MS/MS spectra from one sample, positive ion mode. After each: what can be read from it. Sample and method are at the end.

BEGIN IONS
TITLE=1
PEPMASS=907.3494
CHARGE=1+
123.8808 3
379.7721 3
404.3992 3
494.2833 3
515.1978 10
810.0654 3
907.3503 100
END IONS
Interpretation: Tentative composition C53H58NaO8P2+. This ion alone may not settle the call. Eluted at 945 s.

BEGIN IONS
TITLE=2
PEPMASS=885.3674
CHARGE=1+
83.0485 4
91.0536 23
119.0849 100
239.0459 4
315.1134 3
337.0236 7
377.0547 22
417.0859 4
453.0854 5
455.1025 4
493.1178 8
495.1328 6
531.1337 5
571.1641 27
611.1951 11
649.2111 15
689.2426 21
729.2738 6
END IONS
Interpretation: [M+H]+ of C53H58O8P2; best candidate, uncertain: CC(C)(c1ccccc1)c1ccc(OP2(=O)OCC3(CO2)COP(=O)(Oc2ccc(C(C)(C)c4ccccc4)cc2C(C)(C)c2ccccc2)OC3)c(C(C)(C)c2ccccc2)c1. (p = 0.58). Eluted at 945 s.
Peak assignments: 83.0485 C5H7O+; 91.0536 C7H7+; 119.0849 C9H11+; 337.0236 C11H15O8P2+; 377.0547 C14H19O8P2+; 453.0854 C20H23O8P2+; 455.1025 C27H20O5P+; 493.1178 C30H22O5P+; 531.1337 C33H24O5P+; 729.2738 C41H47O8P2+ (C12H12 lost)
Chance of each structure for C53H58O8P2 [M+H]+: CC(C)(c1ccccc1)c1ccc(OP2(=O)OCC3(CO2)COP(=O)(Oc2ccc(C(C)(C)c4ccccc4)cc2C(C)(C)c2ccccc2)OC3)c(C(C)(C)c2ccccc2)c1: 0.58; other: 0.42

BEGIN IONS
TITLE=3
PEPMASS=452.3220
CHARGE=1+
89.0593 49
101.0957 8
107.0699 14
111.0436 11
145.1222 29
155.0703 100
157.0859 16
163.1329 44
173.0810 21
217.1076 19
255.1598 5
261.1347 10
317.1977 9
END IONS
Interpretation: Likely Bis[2-(2-butoxyethoxy)ethyl] hexandioate, CCCCOCCOCCOC(=O)CCCCC(=O)OCCOCCOCCCC (C22H42O8, [M+NH4]+). (p = 0.71). Eluted at 950 s.
Peak assignments: 89.0593 C4H9O2+; 101.0957 C6H13O+; 107.0699 C4H11O3+; 111.0436 C6H7O2+; 145.1222 C8H17O2+; 155.0703 C8H11O3+; 157.0859 C8H13O3+; 163.1329 C8H19O3+; 173.0810 C8H13O4+
Chance of each structure for C22H42O8 [M+NH4]+: Bis[2-(2-butoxyethoxy)ethyl] hexandioate, CCCCOCCOCCOC(=O)CCCCC(=O)OCCOCCOCCCC: 0.71; bis[2-(2-butoxyethoxy)ethyl] 2-propylpropanedioate, CCCCOCCOCCOC(=O)C(CCC)C(=O)OCCOCCOCCCC: 0.03; other: 0.26

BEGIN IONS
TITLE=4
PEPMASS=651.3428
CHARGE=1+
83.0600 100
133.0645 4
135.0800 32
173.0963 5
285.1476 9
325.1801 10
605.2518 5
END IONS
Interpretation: Fragments with one fitting formula: 135.0800 C9H11O+, 83.0600 C4H7N2+. Eluted at 950 s.

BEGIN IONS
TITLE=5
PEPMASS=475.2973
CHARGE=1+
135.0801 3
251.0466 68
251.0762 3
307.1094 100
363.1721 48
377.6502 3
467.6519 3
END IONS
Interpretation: [M+H]+ of C28H43O4P; best candidate, uncertain: bis(2,4-ditert-butylphenyl) hydrogen phosphate, CC(C)(C)c1ccc(OP(=O)(O)Oc2ccc(C(C)(C)C)cc2C(C)(C)C)c(C(C)(C)C)c1. (p = 0.57). Eluted at 951 s.
Peak assignments: 251.0466 C12H12O4P+; 307.1094 C16H20O4P+ (C12H24 lost)
Chance of each structure for C28H43O4P [M+H]+: bis(2,4-ditert-butylphenyl) hydrogen phosphate, CC(C)(C)c1ccc(OP(=O)(O)Oc2ccc(C(C)(C)C)cc2C(C)(C)C)c(C(C)(C)C)c1: 0.57; other: 0.43

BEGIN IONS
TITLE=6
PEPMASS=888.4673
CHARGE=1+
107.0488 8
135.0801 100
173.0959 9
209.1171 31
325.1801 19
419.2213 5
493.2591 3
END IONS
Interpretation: Tentative composition C54H66NO10+. This ion alone may not settle the call. (p = 0.65). Eluted at 951 s.
Peak assignments: 107.0488 C7H7O+; 135.0801 C9H11O+; 173.0959 C12H13O+; 209.1171 C12H17O3+; 419.2213 C27H31O4+

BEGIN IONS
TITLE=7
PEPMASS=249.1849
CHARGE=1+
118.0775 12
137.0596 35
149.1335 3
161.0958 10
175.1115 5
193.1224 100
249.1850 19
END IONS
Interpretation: Likely 3',5'-Bis(tert-butyl)-4'-hydroxyacetophenone, CC(=O)c1cc(C(C)(C)C)c(O)c(C(C)(C)C)c1 (C16H24O2, [M+H]+). (p = 0.83). Eluted at 951 s.
Peak assignments: 118.0775 C9H10+•; 137.0596 C8H9O2+ (C8H16 lost); 161.0958 C11H13O+ (C5H12O lost); 175.1115 C12H15O+ (C4H10O lost); 193.1224 C12H17O2+ (C4H8 lost); 249.1850 C16H25O2+ precursor
Chance of each structure for C16H24O2 [M+H]+: 3',5'-Bis(tert-butyl)-4'-hydroxyacetophenone, CC(=O)c1cc(C(C)(C)C)c(O)c(C(C)(C)C)c1: 0.83; 1-(3,5-dibutyl-4-hydroxyphenyl)ethanone, CCCCc1cc(C(C)=O)cc(CCCC)c1O: 0.04; other: 0.13

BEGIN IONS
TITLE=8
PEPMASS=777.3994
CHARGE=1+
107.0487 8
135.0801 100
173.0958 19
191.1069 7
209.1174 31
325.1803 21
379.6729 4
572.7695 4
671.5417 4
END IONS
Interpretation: Fragments with one fitting formula: 135.0801 C9H11O+, 107.0487 C7H7O+. Eluted at 952 s.

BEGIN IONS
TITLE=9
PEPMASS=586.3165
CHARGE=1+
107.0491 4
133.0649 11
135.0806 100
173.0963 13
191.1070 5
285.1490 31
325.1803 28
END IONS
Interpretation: [M+NH4]+ of C36H40O6; a weak lead is CC(C)(c1ccc(O)cc1)c1ccc(OCC(O)COc2ccc(C(C)(C)c3ccc(OCC4CO4)cc3)cc2)cc1 or something close to it. Class: Benzene and substituted derivatives. (p = 0.50). Eluted at 955 s.
Peak assignments: 107.0491 C7H7O+; 133.0649 C9H9O+; 135.0806 C9H11O+; 173.0963 C12H13O+; 191.1070 C12H15O2+
Chance of each structure for C36H40O6 [M+NH4]+: CC(C)(c1ccc(O)cc1)c1ccc(OCC(O)COc2ccc(C(C)(C)c3ccc(OCC4CO4)cc3)cc2)cc1: 0.39; CC1(C)c2ccc(cc2)OCC(O)COc2ccc(cc2)C(C)(C)c2ccc(cc2)OCC(O)COc2ccc1cc2: 0.32; other: 0.29

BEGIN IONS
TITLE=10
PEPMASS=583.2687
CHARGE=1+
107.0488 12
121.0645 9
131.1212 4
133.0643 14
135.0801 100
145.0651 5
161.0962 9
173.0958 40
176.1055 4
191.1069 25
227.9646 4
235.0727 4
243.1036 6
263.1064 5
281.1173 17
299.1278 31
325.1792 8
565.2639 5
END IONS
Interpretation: Fragments with one fitting formula: 135.0801 C9H11O+, 121.0645 C8H9O+, 107.0488 C7H7O+. Eluted at 956 s.

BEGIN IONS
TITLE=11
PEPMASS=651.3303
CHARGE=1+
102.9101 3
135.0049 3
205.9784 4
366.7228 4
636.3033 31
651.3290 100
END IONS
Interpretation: [M+Na]+ of C39H48O7; a weak lead is CC(O)COc1ccc(C(C)(C)c2ccc(OCC(O)COc3ccc(C(C)(C)c4ccc(OCC(C)O)cc4)cc3)cc2)cc1 or something close to it. Class: Benzene and substituted derivatives. This ion alone may not settle the call. (p = 0.50). Eluted at 960 s.
Peak assignments: 135.0049 C5H4NaO3+; 636.3033 C38H45NaO7+•; 651.3290 C39H48NaO7+ precursor

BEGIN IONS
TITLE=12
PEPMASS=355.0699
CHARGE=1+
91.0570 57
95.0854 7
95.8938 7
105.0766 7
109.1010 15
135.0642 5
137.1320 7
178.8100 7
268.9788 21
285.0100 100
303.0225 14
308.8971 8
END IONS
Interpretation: Fragments with one fitting formula: 137.1320 C10H17+, 109.1010 C8H13+, 95.0854 C7H11+. Eluted at 961 s.

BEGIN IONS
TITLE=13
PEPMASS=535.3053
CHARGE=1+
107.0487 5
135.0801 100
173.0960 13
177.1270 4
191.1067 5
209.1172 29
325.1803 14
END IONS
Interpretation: Fragments with one fitting formula: 135.0801 C9H11O+, 107.0487 C7H7O+. Eluted at 961 s.

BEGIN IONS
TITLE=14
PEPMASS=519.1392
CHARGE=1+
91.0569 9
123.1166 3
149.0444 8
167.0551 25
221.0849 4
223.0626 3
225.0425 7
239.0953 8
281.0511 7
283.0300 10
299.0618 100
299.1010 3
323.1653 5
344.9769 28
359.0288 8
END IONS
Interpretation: Reads as siloxane background ion. (p = 0.95). Eluted at 961 s.

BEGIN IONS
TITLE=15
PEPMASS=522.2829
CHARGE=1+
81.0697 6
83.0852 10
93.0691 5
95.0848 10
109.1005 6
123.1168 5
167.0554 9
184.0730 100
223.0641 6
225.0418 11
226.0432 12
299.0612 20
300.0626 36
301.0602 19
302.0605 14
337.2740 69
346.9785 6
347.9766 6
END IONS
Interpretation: Ion C24H45NO9P+, likely [M+H]+ of C24H44NO9P; structure open. Class: Glycerophospholipids. (p = 0.88). Eluted at 966 s.
Peak assignments: 81.0697 C6H9+; 83.0852 C6H11+; 93.0691 C7H9+; 95.0848 C7H11+; 109.1005 C8H13+; 123.1168 C9H15+; 167.0554 C5H11O6+; 184.0730 C5H15NO4P+; 225.0418 C13H7NO3+•

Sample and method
Organism: Sorghum bicolor
Instrument: Orbitrap Fusion
Strain: accession PI29
Method: HSS T3 reversed-phase LC, positive ESI, Orbitrap Fusion
Material: root
Project: Sorghum Root Metabolomics
Keywords: Sorghum, root, plant
